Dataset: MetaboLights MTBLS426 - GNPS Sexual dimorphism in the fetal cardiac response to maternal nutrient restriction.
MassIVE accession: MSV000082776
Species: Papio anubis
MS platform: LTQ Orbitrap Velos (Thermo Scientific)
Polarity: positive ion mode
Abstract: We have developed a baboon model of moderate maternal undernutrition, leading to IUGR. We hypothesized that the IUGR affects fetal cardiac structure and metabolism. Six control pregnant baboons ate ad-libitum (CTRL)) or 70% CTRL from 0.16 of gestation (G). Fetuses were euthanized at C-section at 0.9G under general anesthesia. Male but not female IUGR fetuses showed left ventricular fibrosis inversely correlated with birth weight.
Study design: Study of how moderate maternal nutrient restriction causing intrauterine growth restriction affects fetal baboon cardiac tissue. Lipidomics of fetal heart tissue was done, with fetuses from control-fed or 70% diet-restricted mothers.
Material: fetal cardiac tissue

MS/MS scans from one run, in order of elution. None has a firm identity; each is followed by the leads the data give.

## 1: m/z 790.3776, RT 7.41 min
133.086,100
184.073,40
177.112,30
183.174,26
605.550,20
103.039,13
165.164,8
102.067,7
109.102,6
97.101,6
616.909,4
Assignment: By mass alone: 165.164 C12H21+, 109.102 C8H13+, 103.039 C4H7O3+, 97.101 C7H13+.

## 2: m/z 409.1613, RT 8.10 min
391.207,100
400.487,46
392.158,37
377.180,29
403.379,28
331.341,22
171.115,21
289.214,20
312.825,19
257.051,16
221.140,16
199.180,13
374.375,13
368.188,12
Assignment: Tentative composition C22H26NaO6+. Some main peaks are unassigned, so the spectrum may be mixed.

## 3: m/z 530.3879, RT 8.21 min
133.086,100 "C6H13O3+"
177.112,40 "C8H17O4+"
187.169,16 "C11H23O2+"
103.039,12 "C4H7O3+"
513.362,10 "C25H53O10+ (loss of NH3)"
221.138,10 "C10H21O5+"
231.195,8 "C13H27O3+"
117.091,7 "C6H13O2+"
143.143,7 "C9H19O+"
131.070,6 "C6H11O3+"
415.254,5 "C18H39O10+"
102.067,5
175.096,5 "C8H15O4+"
Assignment: Likely formula C25H52O10 ([M+NH4]+, ion C25H56NO10+).
Ranked candidates for C25H52O10 [M+NH4]+: CCCCCCCOCCOCCOCCOCCOCCOCCOCCOCCOCCO (39%); CCCCCCCCCCC(OO)OCCOCCOCCOCCOCCOCCOCCO (6%); none of these (55%)

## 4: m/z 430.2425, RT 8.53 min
216.081,100 "C16H10N+"
421.846,13
413.291,10
424.230,9
320.938,8
298.303,5
217.014,4
Assignment: Tentatively COC(=O)CCC(=O)OCCN1C(C)(C)CC(OC(=O)CCC(=O)OC)CC1(C)C (C21H35NO8, [M+H]+). Likely class: Carboxylic acids and derivatives. A better scan would help confirm this.
Ranked candidates for C21H35NO8 [M+H]+: COC(=O)CCC(=O)OCCN1C(C)(C)CC(OC(=O)CCC(=O)OC)CC1(C)C (63%); none of these (37%)

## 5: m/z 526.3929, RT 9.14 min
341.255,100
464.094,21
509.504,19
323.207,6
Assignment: The ion is C26H56NO9+. A better scan would help confirm this.

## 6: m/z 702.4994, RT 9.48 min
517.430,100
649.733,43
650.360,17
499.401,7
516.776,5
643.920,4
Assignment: The ion is C34H72NO13+. A better scan would help confirm this.

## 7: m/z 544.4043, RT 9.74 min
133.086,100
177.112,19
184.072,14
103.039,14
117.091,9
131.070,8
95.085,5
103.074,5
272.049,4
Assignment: By mass alone: 103.039 C4H7O3+, 95.085 C7H11+.

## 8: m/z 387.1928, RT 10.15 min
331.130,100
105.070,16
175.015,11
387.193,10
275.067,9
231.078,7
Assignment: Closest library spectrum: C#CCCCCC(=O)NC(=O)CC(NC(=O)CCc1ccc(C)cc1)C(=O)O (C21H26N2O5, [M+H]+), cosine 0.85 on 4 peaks; too weak to name it. Losses from the precursor: C4H8 to 331.130. By mass alone: 105.070 C8H9+.

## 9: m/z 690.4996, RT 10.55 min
133.086,100 "C6H13O3+"
177.112,39 "C8H17O4+"
103.039,17 "C4H7O3+"
131.070,8 "C6H11O3+"
221.138,8 "C10H21O5+"
117.091,6 "C6H13O2+"
184.073,5
547.331,5 "C24H51O13+"
102.067,5
175.096,4 "C8H15O4+"
Assignment: Tentatively CCCCCCCCCOCCOCCOCCOCCOCCOCCOCCOCCOCCOCCOCCOCCO (C33H68O13, [M+NH4]+).
Ranked candidates for C33H68O13 [M+NH4]+: CCCCCCCCCOCCOCCOCCOCCOCCOCCOCCOCCOCCOCCOCCOCCO (66%); none of these (34%)

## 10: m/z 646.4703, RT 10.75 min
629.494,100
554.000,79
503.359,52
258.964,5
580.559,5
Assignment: Tentative composition C31H68NO12+. A better scan would help confirm this. Some main peaks are unassigned, so the spectrum may be mixed.

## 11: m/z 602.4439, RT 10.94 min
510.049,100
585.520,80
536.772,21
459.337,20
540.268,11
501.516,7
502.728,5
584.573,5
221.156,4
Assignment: Tentative composition C29H64NO11+. A better scan would help confirm this. Some main peaks are unassigned, so the spectrum may be mixed.

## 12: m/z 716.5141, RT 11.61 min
103.039,100 "C4H7O3+"
133.086,47 "C6H13O3+"
131.070,11 "C6H11O3+"
147.065,10 "C6H11O4+"
177.112,9 "C8H17O4+"
175.096,5 "C8H15O4+"
Assignment: Likely formula C35H70O13 ([M+NH4]+, ion C35H74NO13+).
Ranked candidates for C35H70O13 [M+NH4]+: CCCCCCCCCCCCCOCCOCCOCCOCCOCCOCCOCCOCCOCCOCCOCC(=O)O (18%); CCCCCCCCCCCCCOC(=O)COCCOCCOCCOCCOCCOCCOCCOCCOCCOCCO (in silico) (4%); CCCCCCCCCOCCOCCOCCOCCOCCOCCOCCOCCOCCOCCOCC(=O)OC(C)(C)C (in silico) (3%); none of these (75%)

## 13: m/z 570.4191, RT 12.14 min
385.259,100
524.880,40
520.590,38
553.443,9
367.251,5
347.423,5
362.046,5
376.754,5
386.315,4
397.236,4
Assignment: Tentative composition C28H60NO10+. A better scan would help confirm this. Some main peaks are unassigned, so the spectrum may be mixed.

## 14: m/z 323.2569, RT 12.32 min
235.169,100 "C15H23O2+ (loss of C5H12O)"
305.247,73 "C20H33O2+ (loss of H2O)"
280.886,23
123.044,14 "C7H7O2+"
298.896,10
262.874,4
Assignment: Tentative composition C20H35O3+.

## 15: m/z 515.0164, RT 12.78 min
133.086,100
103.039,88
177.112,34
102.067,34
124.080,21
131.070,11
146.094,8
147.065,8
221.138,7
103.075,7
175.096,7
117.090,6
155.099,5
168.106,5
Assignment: Candidate ion formulas, none certain: C12H21O18P2+ (84% of fragment height). By mass alone: 103.039 C4H7O3+.

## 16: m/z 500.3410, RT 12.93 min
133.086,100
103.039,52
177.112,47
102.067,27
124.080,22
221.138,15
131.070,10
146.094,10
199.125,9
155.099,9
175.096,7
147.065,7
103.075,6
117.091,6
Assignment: Candidate ion formulas, none certain: C23H50NO10+ (79% of fragment height). By mass alone: 103.039 C4H7O3+.

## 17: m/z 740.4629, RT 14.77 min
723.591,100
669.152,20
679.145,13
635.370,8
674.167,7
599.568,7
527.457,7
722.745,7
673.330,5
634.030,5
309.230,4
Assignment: Tentative composition C32H70NO17+. A better scan would help confirm this. Some main peaks are unassigned, so the spectrum may be mixed.

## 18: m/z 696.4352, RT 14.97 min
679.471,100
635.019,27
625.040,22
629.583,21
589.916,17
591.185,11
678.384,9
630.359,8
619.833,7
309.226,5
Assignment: Tentative composition C30H66NO16+. A better scan would help confirm this. Some main peaks are unassigned, so the spectrum may be mixed.

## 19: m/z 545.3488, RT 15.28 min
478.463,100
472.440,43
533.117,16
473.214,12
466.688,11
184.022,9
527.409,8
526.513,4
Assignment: Tentative composition C31H50N2O4P+. This ion alone may not settle the call. Some main peaks are unassigned, so the spectrum may be mixed.

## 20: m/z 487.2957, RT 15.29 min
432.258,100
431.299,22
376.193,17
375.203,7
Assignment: Likely formula C29H43O4P ([M+H]+, ion C29H44O4P+). A better scan would help confirm this.
Ranked candidates for C29H43O4P [M+H]+: CC(C)(C)c1cc2c(c(C(C)(C)C)c1)OP(=O)(O)Oc1c(cc(C(C)(C)C)cc1C(C)(C)C)C2 (43%); CC(C)(C)c1ccc2c(C(C)(C)C)c1Cc1c(C(C)(C)C)ccc(c1C(C)(C)C)OP(=O)(O)O2 (3%); COP1(=O)Oc2c(cc(C(C)(C)C)cc2C(C)(C)C)-c2cc(C(C)(C)C)cc(C(C)(C)C)c2O1 (3%); CC(C)(C)c1cc2c(c(C(C)(C)C)c1)Cc1c(cc(C(C)(C)C)cc1C(C)(C)C)OP(=O)(O)O2 (3%); none of these (48%)

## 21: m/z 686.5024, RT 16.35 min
103.039,100 "C4H7O3+"
133.086,84 "C6H13O3+"
177.112,23 "C8H17O4+"
131.070,15 "C6H11O3+"
147.065,15 "C6H11O4+"
175.096,11 "C8H15O4+"
207.123,6 "C9H19O5+"
163.096,6 "C7H15O4+"
191.091,4 "C8H15O5+"
235.117,4 "C10H19O6+"
Assignment: Likely formula C34H68O12 ([M+NH4]+, ion C34H72NO12+). Likely class: Carboxylic acids and derivatives.
Ranked candidates for C34H68O12 [M+NH4]+: CCCCCCCCCCCCCCOCCOCCOCCOCCOCCOCCOCCOCCOCCOCC(=O)O (24%); CCCCCCCCCCOCCOCCOCCOCCOCCOCCOCCOCCOCCOCC(=O)OC(C)(C)C (12%); CCCCCCCCCCCCCCOC(=O)COCCOCCOCCOCCOCCOCCOCCOCCOCCO (in silico) (4%); none of these (60%)

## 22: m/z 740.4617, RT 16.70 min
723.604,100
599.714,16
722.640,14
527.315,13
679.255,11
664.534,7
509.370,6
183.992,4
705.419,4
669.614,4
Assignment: Tentative composition C32H70NO17+. A better scan would help confirm this. Some main peaks are unassigned, so the spectrum may be mixed.

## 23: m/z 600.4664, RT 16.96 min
133.086,100 "C6H13O3+"
177.112,38 "C8H17O4+"
415.254,37 "C18H39O10+"
221.138,8 "C10H21O5+"
371.228,6 "C16H35O9+"
327.201,5 "C14H31O8+"
Assignment: [M+NH4]+ of C30H62O10; probably Polidocanol, CCCCCCCCCCCCOCCOCCOCCOCCOCCOCCOCCOCCOCCO or a near isomer. Likely class: Organooxygen compounds.
Ranked candidates for C30H62O10 [M+NH4]+: Polidocanol, CCCCCCCCCCCCOCCOCCOCCOCCOCCOCCOCCOCCOCCO (70%); none of these (30%)

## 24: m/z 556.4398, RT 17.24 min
133.086,100 "C6H13O3+"
371.228,58 "C16H35O9+"
177.112,40 "C8H17O4+"
327.201,9 "C14H31O8+"
221.138,7 "C10H21O5+"
283.175,7 "C12H27O7+"
Assignment: [M+NH4]+ of C28H58O9; a weak lead is Octaethylene glycol monododecyl ether, CCCCCCCCCCCCOCCOCCOCCOCCOCCOCCOCCOCCO or something close to it. Likely class: Organooxygen compounds.
Ranked candidates for C28H58O9 [M+NH4]+: Octaethylene glycol monododecyl ether, CCCCCCCCCCCCOCCOCCOCCOCCOCCOCCOCCOCCO (67%); none of these (33%)

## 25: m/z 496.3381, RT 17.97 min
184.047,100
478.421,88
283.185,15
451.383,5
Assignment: Tentative composition C24H51NO7P+. This ion alone may not settle the call.

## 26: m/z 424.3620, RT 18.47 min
133.086,100
239.149,97 "C10H23O6+"
177.112,19
195.123,12 "C8H19O5+"
151.096,11 "C6H15O4+"
Assignment: [M+NH4]+ of C22H46O6; probably Laureth-5, CCCCCCCCCCCCOCCOCCOCCOCCOCCO or a near isomer.
Ranked candidates for C22H46O6 [M+NH4]+: Laureth-5, CCCCCCCCCCCCOCCOCCOCCOCCOCCO (44%); CCCCCCCCCCC(C)OCCOCCOCCOCCOCCO (17%); CCCCCCCCCC(CC)OCCOCCOCCOCCOCCO (4%); CCCCCCCC(CCCC)OCCOCCOCCOCCOCCO (3%); none of these (32%)

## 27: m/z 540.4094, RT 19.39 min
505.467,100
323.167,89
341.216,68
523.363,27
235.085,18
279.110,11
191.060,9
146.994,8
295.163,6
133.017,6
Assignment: The ion is C27H58NO9+. A better scan would help confirm this. Some main peaks are unassigned, so the spectrum may be mixed.

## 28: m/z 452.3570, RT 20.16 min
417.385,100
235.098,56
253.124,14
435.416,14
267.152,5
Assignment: The ion is C23H50NO7+. A better scan would help confirm this. Some main peaks are unassigned, so the spectrum may be mixed.

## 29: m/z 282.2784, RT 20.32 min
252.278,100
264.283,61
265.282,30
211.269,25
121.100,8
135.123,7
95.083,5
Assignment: Tentative composition C18H36NO+. Some main peaks are unassigned, so the spectrum may be mixed.
